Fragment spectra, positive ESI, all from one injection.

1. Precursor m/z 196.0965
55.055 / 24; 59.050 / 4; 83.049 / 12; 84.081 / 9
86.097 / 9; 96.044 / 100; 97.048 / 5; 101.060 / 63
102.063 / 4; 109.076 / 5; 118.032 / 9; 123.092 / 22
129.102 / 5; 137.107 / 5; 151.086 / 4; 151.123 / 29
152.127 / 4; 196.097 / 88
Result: Peaks explained: 101.060 C5H9O2+, 96.044 C5H6NO+, 84.081 C5H10N+, 83.049 C5H7O+, 59.050 C3H7O+, 55.055 C4H7+. Likely formula C10H13NO3 ([M+H]+, ion C10H14NO3+). Eluted at 0.4 min.
Chance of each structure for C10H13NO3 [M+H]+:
5-(4-oxo-1-pyridinyl)pentanoic acid, O=C(O)CCCCn1ccc(=O)cc1 (10%)
other (90%)

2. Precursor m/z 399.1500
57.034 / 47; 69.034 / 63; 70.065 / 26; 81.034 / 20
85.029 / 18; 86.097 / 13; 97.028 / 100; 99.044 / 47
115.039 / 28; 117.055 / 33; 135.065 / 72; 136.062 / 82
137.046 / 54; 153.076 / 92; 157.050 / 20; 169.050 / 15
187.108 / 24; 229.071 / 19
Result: Fragments with one fitting formula: 117.055 C5H9O3+, 115.039 C5H7O3+, 85.029 C4H5O2+, 70.065 C4H8N+, 57.034 C3H5O+. Commonly read as 70.065 (proline immonium), though other structures fit. Candidate ion formulas, none certain: C16H23N4O8+ (score 0.11, explains 100%). Eluted at 0.4 min.

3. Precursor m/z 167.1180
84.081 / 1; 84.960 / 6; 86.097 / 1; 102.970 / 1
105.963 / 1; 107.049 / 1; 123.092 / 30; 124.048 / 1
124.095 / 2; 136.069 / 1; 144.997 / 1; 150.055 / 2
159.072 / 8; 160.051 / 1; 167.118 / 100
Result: Ion formula probably C9H15N2O+. Eluted at 0.4 min.

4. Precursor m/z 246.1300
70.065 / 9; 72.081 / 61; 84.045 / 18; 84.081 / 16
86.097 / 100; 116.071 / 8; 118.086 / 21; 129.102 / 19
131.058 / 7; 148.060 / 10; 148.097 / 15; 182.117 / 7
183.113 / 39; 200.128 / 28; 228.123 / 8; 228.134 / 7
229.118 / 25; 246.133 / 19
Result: Fragments with one fitting formula: 148.097 C6H14NO3+, 118.086 C5H12NO2+, 86.097 C5H12N+, 84.081 C5H10N+, 72.081 C4H10N+. Commonly read as 86.097 (leucine or isoleucine immonium), 84.081 (lysine or pipecolate immonium), though other structures fit. Eluted at 0.4 min.

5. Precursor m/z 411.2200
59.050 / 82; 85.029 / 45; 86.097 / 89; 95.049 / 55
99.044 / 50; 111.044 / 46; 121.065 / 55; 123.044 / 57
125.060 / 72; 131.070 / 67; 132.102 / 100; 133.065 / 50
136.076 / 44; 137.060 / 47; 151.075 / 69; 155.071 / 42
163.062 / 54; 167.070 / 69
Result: Ion formula probably C17H32N4NaO6+. This ion alone may not settle the call. Eluted at 0.4 min.

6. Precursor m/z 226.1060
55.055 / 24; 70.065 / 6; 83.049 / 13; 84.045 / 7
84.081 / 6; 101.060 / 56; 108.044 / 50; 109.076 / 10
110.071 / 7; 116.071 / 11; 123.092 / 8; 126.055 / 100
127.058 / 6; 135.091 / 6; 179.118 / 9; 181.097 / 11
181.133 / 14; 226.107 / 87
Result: Main product ions: 126.055 C6H8NO2+, 108.044 C6H6NO+, 101.060 C5H9O2+. Likely formula C11H15NO4 ([M+H]+, ion C11H16NO4+). Eluted at 0.4 min.
Chance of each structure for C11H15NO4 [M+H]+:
5-(3-hydroxy-2-methyl-4-oxo-1-pyridinyl)pentanoic acid, Cc1c(O)c(=O)ccn1CCCCC(=O)O (24%)
other (76%)

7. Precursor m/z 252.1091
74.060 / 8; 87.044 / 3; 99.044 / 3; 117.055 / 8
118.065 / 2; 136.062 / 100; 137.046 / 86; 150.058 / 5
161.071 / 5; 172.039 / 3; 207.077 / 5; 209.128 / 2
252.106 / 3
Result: Main product ions: 161.071 C9H9N2O+, 137.046 C5H5N4O+, 136.062 C5H6N5+, 117.055 C5H9O3+, 74.060 C3H8NO+. [M+H]+ of C10H13N5O3; best candidate, uncertain: Deoxyadenosine, Nc1ncnc2c1ncn2C1CC(O)C(CO)O1. Eluted at 0.4 min.
Chance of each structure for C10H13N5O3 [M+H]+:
Deoxyadenosine, Nc1ncnc2c1ncn2C1CC(O)C(CO)O1 (70%)
other (30%)

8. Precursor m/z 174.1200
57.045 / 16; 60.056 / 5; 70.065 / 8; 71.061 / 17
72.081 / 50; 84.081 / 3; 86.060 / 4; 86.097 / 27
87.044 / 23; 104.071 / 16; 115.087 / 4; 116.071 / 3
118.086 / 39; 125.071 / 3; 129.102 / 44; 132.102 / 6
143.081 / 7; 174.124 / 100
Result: Unassigned. Eluted at 0.4 min.

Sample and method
Organism or sample type: Rattus norvegicus
MS platform: Q Exactive
Sample metadata: material: feces
Study: ONR RatStudy
Tags: Sleep Deprivation
